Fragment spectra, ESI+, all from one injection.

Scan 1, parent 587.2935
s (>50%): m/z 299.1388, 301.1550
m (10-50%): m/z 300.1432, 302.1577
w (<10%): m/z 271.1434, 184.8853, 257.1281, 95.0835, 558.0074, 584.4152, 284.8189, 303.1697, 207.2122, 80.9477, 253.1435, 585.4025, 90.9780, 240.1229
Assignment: Tentative composition C33H39N4O6+. Likely class: Tetrapyrroles and derivatives. (p = 0.73). Observed at 9.0 min.

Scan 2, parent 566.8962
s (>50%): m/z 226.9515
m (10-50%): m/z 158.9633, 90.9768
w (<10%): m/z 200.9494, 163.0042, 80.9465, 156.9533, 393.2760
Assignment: Reads as inorganic or metal-containing ion. (p = 0.80). Observed at 12.1 min.

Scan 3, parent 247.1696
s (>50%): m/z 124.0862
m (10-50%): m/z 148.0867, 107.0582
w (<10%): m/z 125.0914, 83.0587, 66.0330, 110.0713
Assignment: Tentative composition C12H19N6+. (p = 0.74). Observed at 9.7 min.
Annotated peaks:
m/z 148.0867 C8H10N3+ loss of C4H9N3
m/z 124.0862 C6H10N3+
m/z 107.0582 C6H7N2+
m/z 83.0587 C4H7N2+
m/z 66.0330 C4H4N+

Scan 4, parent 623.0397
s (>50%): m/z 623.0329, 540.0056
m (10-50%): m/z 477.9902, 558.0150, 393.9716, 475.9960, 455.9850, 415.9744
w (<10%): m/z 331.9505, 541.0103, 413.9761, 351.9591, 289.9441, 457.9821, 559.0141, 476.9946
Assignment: Reads as inorganic or metal-containing ion. This scan alone may not settle the call. (p = 0.72). Observed at 10.0 min.

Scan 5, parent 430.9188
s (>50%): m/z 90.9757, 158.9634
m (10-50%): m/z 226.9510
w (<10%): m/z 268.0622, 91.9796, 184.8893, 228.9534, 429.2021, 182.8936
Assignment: Probably not a sample metabolite as such: salt cluster ion, C6H6O12Na7+. (p = 0.84). Observed at 12.1 min.

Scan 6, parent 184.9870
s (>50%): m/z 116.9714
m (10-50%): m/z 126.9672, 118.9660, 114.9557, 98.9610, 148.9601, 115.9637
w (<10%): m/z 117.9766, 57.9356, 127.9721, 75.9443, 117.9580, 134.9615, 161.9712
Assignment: Reads as inorganic or metal-containing ion. (p = 0.80). Observed at 11.1 min.

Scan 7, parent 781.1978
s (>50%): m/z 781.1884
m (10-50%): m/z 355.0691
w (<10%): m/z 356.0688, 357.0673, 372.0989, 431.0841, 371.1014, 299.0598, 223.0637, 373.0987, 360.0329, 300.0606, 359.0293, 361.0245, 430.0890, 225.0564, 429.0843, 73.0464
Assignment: Reads as siloxane background ion. This scan alone may not settle the call. (p = 0.93). Observed at 10.0 min.

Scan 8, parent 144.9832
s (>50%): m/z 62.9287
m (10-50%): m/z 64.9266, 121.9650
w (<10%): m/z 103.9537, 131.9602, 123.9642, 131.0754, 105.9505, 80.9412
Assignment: Reads as inorganic or metal-containing ion. (p = 0.80). Observed at 12.1 min.

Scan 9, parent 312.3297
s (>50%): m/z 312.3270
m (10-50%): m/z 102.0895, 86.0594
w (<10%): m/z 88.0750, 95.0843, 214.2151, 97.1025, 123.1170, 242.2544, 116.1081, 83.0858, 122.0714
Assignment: C20H42NO+; most likely C20H41NO as [M+H]+. No structure assigned. This scan alone may not settle the call. (p = 0.74). Observed at 9.2 min.
Ranked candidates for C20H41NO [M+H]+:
17% Icosanamide, CCCCCCCCCCCCCCCCCCCC(N)=O
3% amylamine-C15:0, CCCCCCCCCCCCCCC(=O)NCCCCC
80% not listed
Annotated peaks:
m/z 312.3270 precursor
m/z 214.2151 C13H28NO+ loss of C7H14
m/z 123.1170 C9H15+
m/z 116.1081 C6H14NO+
m/z 102.0895 C5H12NO+
m/z 97.1025 C7H13+
m/z 95.0843 C7H11+
m/z 88.0750 C4H10NO+
m/z 86.0594 C4H8NO+
m/z 83.0858 C6H11+

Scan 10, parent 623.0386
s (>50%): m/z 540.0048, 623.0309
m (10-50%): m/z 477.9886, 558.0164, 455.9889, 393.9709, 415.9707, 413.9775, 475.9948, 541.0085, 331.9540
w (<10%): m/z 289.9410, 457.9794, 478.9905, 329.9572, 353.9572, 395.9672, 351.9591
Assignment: Reads as inorganic or metal-containing ion. This scan alone may not settle the call. (p = 0.77). Observed at 10.6 min.

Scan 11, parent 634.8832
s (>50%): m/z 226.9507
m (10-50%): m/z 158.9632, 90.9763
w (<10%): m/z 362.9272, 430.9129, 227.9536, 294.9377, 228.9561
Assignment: Reads as inorganic or metal-containing ion. (p = 0.80). Observed at 12.1 min.

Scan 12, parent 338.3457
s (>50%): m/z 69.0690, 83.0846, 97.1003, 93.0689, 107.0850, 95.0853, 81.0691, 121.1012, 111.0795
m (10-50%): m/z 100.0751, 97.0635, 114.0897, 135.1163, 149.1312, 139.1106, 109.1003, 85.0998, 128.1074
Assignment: C22H44NO+; most likely C22H43NO as [M+H]+. No structure assigned. This scan alone may not settle the call. (p = 0.83). Observed at 9.2 min.
Annotated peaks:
m/z 149.1312 C11H17+
m/z 139.1106 C9H15O+
m/z 135.1163 C10H15+
m/z 128.1074 C7H14NO+
m/z 121.1012 C9H13+
m/z 114.0897 C6H12NO+
m/z 111.0795 C7H11O+
m/z 109.1003 C8H13+
m/z 107.0850 C8H11+
m/z 100.0751 C5H10NO+
m/z 97.1003 C7H13+
m/z 97.0635 C6H9O+
m/z 95.0853 C7H11+
m/z 93.0689 C7H9+
m/z 85.0998 C6H13+
m/z 83.0846 C6H11+
m/z 81.0691 C6H9+
m/z 69.0690 C5H9+

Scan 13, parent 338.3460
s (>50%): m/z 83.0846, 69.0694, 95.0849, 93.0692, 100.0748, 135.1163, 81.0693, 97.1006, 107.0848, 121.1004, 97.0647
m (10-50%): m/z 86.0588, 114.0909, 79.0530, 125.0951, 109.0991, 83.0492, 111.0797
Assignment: C22H44NO+; most likely C22H43NO as [M+H]+. No structure assigned. This scan alone may not settle the call. (p = 0.85). Observed at 9.7 min.
Annotated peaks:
m/z 135.1163 C10H15+
m/z 125.0951 C8H13O+
m/z 121.1004 C9H13+
m/z 114.0909 C6H12NO+
m/z 111.0797 C7H11O+
m/z 109.0991 C8H13+
m/z 107.0848 C8H11+
m/z 100.0748 C5H10NO+
m/z 97.1006 C7H13+
m/z 97.0647 C6H9O+
m/z 95.0849 C7H11+
m/z 93.0692 C7H9+
m/z 86.0588 C4H8NO+
m/z 83.0846 C6H11+
m/z 83.0492 C5H7O+
m/z 81.0693 C6H9+
m/z 79.0530 C6H7+
m/z 69.0694 C5H9+

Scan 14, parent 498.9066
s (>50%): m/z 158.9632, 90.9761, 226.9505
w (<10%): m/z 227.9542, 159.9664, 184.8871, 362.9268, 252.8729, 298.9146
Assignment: Probably not a sample metabolite as such: salt cluster ion, C7H3O10F6Na6+. (p = 0.96). Observed at 12.1 min.

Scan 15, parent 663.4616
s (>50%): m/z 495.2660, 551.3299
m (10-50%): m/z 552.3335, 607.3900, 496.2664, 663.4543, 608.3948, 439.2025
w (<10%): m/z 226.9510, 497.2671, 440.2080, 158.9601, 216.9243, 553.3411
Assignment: [M+H]+ of C42H63O4P, probably Tris(2,4-di-tert-butylphenyl)phosphate, CC(C)(C)c1ccc(OP(=O)(Oc2ccc(C(C)(C)C)cc2C(C)(C)C)Oc2ccc(C(C)(C)C)cc2C(C)(C)C)c(C(C)(C)C)c1. Likely class: Organic phosphoric acids and derivatives. (p = 0.83). Observed at 11.2 min.
Ranked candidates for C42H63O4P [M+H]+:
83% Tris(2,4-di-tert-butylphenyl)phosphate, CC(C)(C)c1ccc(OP(=O)(Oc2ccc(C(C)(C)C)cc2C(C)(C)C)Oc2ccc(C(C)(C)C)cc2C(C)(C)C)c(C(C)(C)C)c1
17% not listed
Annotated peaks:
m/z 663.4543 precursor
m/z 607.3900 C38H56O4P+ loss of C4H8
m/z 553.3411 C34H50O4P+
m/z 551.3299 C34H48O4P+
m/z 495.2660 C30H40O4P+
m/z 439.2025 C26H32O4P+

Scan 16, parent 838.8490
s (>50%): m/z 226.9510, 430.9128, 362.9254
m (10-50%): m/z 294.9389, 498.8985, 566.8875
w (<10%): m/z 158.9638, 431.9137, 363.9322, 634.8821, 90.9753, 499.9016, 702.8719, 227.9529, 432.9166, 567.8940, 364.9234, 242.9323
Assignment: Probably not a sample metabolite as such: salt cluster ion, C12H8O20F6Na11+. (p = 0.89). Observed at 12.1 min.

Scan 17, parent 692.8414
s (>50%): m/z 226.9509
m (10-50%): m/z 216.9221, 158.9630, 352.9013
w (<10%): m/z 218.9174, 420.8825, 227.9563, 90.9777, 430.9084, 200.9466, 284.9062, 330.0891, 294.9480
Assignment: Reads as inorganic or metal-containing ion. (p = 0.80). Observed at 12.1 min.

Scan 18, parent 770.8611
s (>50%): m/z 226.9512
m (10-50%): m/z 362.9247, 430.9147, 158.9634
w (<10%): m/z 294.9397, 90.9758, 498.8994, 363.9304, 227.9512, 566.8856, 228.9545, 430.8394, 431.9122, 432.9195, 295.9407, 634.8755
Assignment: Probably not a sample metabolite as such: salt cluster ion, C11H7O18F6Na10+. This scan alone may not settle the call. (p = 0.84). Observed at 12.1 min.

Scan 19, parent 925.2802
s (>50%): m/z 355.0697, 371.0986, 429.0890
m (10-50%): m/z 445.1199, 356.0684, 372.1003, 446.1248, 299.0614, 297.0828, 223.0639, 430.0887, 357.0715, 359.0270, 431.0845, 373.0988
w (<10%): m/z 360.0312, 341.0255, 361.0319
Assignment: Reads as siloxane background ion. (p = 0.95). Observed at 10.9 min.

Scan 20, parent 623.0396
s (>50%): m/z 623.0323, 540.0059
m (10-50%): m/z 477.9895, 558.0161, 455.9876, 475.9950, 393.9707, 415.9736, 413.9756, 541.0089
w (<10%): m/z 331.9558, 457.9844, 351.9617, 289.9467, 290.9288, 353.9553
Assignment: Reads as inorganic or metal-containing ion. This scan alone may not settle the call. (p = 0.74). Observed at 9.5 min.

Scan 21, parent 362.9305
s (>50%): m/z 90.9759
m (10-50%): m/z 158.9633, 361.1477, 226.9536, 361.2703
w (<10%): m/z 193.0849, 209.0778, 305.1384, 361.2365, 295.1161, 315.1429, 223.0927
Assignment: Reads as inorganic or metal-containing ion. (p = 0.80). Observed at 11.9 min.

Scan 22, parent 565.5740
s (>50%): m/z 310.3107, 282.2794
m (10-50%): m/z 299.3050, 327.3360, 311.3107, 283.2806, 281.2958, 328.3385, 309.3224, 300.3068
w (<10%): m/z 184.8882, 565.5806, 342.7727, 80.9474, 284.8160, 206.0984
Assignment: [M+H]+ of C36H72N2O2; probably N-[2-(hexadecanoylamino)ethyl]octadecanamide, CCCCCCCCCCCCCCCCCC(=O)NCCNC(=O)CCCCCCCCCCCCCCC or a near isomer. Likely class: Fatty Acyls. (p = 0.72). Observed at 9.7 min.
Ranked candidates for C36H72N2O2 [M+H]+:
72% N-[2-(hexadecanoylamino)ethyl]octadecanamide, CCCCCCCCCCCCCCCCCC(=O)NCCNC(=O)CCCCCCCCCCCCCCC
28% not listed
Annotated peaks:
m/z 327.3360 C20H43N2O+
m/z 310.3107 C20H40NO+
m/z 309.3224 C20H41N2+
m/z 299.3050 C18H39N2O+
m/z 282.2794 C18H36NO+
m/z 281.2958 C18H37N2+

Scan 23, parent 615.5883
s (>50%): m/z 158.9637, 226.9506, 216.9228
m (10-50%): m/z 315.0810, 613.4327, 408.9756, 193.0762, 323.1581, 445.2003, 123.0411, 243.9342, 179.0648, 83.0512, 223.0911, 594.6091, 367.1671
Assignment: Reads as inorganic or metal-containing ion. This scan alone may not settle the call. (p = 0.75). Observed at 11.7 min.

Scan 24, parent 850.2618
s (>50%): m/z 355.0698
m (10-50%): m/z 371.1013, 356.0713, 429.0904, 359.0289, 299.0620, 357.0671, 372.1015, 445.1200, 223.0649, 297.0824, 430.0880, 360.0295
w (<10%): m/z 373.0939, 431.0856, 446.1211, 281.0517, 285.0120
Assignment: Reads as siloxane background ion. (p = 0.95). Observed at 10.4 min.

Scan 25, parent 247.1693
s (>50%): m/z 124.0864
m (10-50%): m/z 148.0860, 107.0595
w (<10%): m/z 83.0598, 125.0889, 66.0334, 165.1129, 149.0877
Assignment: Tentative composition C12H19N6+. (p = 0.74). Observed at 12.1 min.
Annotated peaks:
m/z 148.0860 C8H10N3+ loss of C4H9N3
m/z 124.0864 C6H10N3+
m/z 107.0595 C6H7N2+
m/z 83.0598 C4H7N2+

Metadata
Organism or sample type: Homo sapiens
Mass spectrometer: maXis
Preparation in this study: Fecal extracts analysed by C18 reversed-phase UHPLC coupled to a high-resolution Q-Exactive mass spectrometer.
Material: feces
Clinical group: Crohn's disease
Dataset: IBD Severity Part 2 Human Samples
